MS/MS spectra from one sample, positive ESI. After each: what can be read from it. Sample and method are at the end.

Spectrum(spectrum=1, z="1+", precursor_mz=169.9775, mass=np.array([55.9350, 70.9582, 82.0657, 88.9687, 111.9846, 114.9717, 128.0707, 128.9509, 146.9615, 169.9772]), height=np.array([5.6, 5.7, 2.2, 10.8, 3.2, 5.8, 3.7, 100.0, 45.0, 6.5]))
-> Reads as inorganic or metal-containing ion. Elutes at 9.4 min.

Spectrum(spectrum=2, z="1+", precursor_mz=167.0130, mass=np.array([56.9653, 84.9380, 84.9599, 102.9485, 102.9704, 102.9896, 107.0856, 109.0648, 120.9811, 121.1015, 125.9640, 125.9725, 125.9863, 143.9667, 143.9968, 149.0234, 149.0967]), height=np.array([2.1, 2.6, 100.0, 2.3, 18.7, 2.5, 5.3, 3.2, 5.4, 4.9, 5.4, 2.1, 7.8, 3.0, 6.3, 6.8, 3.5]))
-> Reads as inorganic or metal-containing ion. Elutes at 9.4 min.

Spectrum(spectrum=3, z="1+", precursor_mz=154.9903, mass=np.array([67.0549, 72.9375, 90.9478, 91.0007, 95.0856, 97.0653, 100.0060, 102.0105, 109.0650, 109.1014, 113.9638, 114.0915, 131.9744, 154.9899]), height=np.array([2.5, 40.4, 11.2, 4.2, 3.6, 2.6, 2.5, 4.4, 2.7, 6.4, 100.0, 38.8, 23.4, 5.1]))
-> Reads as iron adduct ion (FeC4H7N2O+). Elutes at 9.4 min.

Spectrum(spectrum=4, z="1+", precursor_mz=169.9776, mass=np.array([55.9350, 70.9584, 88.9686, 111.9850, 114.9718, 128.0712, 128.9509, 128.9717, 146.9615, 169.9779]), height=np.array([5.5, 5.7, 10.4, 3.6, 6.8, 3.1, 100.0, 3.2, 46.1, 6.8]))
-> Reads as inorganic or metal-containing ion. Elutes at 9.4 min.

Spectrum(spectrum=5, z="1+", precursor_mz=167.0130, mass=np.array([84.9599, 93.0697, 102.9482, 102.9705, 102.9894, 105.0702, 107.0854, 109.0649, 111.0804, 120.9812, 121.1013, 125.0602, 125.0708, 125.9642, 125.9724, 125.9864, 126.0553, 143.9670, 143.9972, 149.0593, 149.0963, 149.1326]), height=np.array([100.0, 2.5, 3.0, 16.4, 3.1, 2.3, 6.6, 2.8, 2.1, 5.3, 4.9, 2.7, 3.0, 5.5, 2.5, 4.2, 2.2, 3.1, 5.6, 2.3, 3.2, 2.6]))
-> Reads as calcium adduct ion (CaC5H7N2O2+). Elutes at 9.5 min.

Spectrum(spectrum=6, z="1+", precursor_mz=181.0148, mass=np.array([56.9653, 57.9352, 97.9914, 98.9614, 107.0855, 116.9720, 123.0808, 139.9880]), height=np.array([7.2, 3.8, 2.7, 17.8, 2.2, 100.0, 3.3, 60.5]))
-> Reads as inorganic or metal-containing ion. Elutes at 9.5 min.

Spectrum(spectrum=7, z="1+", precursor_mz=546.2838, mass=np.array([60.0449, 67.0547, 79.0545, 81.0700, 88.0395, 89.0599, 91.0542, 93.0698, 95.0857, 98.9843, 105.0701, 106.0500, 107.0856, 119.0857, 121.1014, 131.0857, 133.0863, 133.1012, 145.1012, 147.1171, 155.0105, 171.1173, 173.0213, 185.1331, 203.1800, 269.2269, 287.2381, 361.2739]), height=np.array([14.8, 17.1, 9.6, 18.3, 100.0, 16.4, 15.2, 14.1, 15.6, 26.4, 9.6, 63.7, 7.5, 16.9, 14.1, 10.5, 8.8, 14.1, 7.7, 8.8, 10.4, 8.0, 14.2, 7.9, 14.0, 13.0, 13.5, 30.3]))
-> Tentatively the lipid LPS 20:4 (C26H44NO9P, [M+H]+). Elutes at 9.5 min.
Fragment ions: 60.0449: C2H6NO+ | 67.0547: C5H7+ | 79.0545: C6H7+ | 81.0700: C6H9+ | 88.0395: C3H6NO2+ | 89.0599: C4H9O2+ | 91.0542: C7H7+ | 93.0698: C7H9+ | 95.0857: C7H11+ | 98.9843: H4O4P+ | 105.0701: C8H9+ | 106.0500: C3H8NO3+ | 107.0856: C8H11+ | 119.0857: C9H11+ | 121.1014: C9H13+ | 131.0857: C10H11+ | 133.0863: C6H13O3+ | 133.1012: C10H13+ | 145.1012: C11H13+ | 147.1171: C11H15+ | 155.0105: C3H8O5P+ | 171.1173: C13H15+ | 173.0213: C3H10O6P+ | 185.1331: C14H17+ | 203.1800: C15H23+ | 269.2269: C20H29+ | 287.2381: C20H31O+ | 361.2739: C23H37O3+

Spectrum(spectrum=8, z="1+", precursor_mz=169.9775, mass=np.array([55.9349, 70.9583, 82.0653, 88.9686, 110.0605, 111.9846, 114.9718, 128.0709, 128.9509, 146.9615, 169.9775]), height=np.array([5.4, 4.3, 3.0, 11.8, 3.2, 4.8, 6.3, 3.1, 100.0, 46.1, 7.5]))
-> Reads as inorganic or metal-containing ion. Elutes at 9.5 min.

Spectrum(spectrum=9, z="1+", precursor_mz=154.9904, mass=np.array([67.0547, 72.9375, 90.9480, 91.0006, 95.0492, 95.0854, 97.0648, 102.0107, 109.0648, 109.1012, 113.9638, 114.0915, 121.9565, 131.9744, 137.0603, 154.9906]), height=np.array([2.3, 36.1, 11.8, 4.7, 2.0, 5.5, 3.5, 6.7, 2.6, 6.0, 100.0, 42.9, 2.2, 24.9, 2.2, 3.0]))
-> Reads as iron adduct ion (FeC4H7N2O+). Elutes at 9.5 min.

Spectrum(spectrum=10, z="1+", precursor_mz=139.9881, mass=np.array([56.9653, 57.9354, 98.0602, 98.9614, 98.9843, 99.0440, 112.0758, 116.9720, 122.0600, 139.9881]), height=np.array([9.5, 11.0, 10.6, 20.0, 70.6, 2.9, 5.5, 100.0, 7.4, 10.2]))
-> Reads as inorganic or metal-containing ion. Elutes at 9.5 min.

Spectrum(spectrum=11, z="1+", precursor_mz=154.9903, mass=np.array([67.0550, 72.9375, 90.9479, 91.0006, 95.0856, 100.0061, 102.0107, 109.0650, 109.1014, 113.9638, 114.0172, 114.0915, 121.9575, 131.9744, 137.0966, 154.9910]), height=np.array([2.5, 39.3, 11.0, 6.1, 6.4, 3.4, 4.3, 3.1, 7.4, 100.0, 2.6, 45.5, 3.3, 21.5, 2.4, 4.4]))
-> Reads as iron adduct ion (FeC4H7N2O+). Elutes at 9.6 min.

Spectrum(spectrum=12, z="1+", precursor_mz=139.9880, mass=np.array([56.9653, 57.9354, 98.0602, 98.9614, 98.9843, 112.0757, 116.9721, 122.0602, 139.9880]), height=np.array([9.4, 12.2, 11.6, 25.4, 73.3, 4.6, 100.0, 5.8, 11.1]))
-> Reads as inorganic or metal-containing ion. Elutes at 9.6 min.

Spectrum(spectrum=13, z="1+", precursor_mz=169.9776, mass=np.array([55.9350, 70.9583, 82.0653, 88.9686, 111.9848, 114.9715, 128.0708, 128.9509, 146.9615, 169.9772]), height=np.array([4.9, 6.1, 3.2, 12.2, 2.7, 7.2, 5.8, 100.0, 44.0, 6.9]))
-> Reads as inorganic or metal-containing ion. Elutes at 9.6 min.

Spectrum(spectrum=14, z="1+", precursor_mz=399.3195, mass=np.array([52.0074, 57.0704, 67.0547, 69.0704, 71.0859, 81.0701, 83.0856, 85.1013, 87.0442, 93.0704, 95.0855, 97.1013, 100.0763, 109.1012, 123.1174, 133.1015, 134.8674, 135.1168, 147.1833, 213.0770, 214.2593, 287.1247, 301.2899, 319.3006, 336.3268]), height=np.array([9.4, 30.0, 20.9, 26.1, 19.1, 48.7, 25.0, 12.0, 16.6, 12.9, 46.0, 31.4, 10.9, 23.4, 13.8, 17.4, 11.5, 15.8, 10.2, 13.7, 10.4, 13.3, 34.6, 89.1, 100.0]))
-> By mass alone: 135.1168 C10H15+, 133.1015 C10H13+, 123.1174 C9H15+, 109.1012 C8H13+, 100.0763 C5H10NO+, 97.1013 C7H13+, 95.0855 C7H11+, 93.0704 C7H9+, 87.0442 C4H7O2+, 85.1013 C6H13+, 83.0856 C6H11+, 81.0701 C6H9+, 71.0859 C5H11+, 69.0704 C5H9+, 67.0547 C5H7+, 57.0704 C4H9+. Formula: undetermined. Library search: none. Elutes at 9.7 min.

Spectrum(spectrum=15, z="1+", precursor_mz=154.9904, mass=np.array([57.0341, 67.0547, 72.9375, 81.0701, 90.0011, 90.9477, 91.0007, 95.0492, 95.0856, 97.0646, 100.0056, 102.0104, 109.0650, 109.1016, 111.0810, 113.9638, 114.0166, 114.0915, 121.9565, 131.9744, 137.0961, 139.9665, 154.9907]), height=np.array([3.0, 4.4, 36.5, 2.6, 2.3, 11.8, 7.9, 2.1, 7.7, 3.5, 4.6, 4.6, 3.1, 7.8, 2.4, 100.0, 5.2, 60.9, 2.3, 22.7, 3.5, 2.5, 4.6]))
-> Reads as iron adduct ion (FeC4H7N2O+). Elutes at 9.8 min.

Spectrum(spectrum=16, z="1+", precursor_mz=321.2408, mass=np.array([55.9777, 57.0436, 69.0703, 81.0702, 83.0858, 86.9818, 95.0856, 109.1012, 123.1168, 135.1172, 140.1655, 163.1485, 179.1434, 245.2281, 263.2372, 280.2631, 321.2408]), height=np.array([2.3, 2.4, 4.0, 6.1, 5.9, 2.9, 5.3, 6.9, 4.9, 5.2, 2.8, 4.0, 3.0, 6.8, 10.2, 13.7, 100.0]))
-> Likely formula C18H34O3 ([M+Na]+, ion C18H34NaO3+). Another ion of the same compound would help confirm this. Elutes at 9.8 min.
Fragment ions: 69.0703: C5H9+ | 81.0702: C6H9+ | 83.0858: C6H11+ | 95.0856: C7H11+ | 109.1012: C8H13+ | 123.1168: C9H15+ | 135.1172: C10H15+ | 163.1485: C12H19+ | 179.1434: C12H19O+ | 263.2372: C18H31O+ (H3NaO2 lost) | 321.2408: C18H34NaO3+ precursor

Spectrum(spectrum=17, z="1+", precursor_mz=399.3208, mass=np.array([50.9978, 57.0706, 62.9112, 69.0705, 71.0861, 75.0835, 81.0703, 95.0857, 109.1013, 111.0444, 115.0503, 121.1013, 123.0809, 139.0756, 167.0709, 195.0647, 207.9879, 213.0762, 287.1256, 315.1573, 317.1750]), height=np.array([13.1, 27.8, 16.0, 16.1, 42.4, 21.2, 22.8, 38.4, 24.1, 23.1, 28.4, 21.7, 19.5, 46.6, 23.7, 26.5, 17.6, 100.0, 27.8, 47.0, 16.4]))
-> By mass alone: 167.0709 C9H11O3+, 139.0756 C8H11O2+, 123.0809 C8H11O+, 121.1013 C9H13+, 115.0503 C4H7N2O2+, 111.0444 C6H7O2+, 109.1013 C8H13+, 95.0857 C7H11+, 81.0703 C6H9+, 71.0861 C5H11+. Formula: undetermined. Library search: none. Elutes at 9.8 min.

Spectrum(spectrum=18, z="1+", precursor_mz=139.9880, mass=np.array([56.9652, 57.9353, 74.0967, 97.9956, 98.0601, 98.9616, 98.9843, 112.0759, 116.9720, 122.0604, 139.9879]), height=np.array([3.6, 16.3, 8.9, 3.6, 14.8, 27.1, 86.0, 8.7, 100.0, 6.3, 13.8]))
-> Reads as inorganic or metal-containing ion. Elutes at 9.9 min.

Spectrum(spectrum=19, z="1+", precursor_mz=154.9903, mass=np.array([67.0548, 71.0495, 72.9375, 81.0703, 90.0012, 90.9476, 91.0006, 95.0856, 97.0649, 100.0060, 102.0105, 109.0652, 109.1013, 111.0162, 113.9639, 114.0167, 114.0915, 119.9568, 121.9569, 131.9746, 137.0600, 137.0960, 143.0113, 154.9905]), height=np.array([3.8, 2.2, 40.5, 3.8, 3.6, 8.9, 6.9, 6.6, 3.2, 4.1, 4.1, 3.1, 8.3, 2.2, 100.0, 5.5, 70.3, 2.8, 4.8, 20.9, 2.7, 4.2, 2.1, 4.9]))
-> Reads as iron adduct ion (FeC4H7N2O+). Elutes at 9.9 min.

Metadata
Species: Mus musculus
Instrument: Q Exactive
Study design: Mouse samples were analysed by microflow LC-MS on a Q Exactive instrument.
Preparation in this study: Microflow LC on a Q Exactive.
Sample: method: microflow LC, Q Exactive
Study: 07192021 samples QE data
Accession: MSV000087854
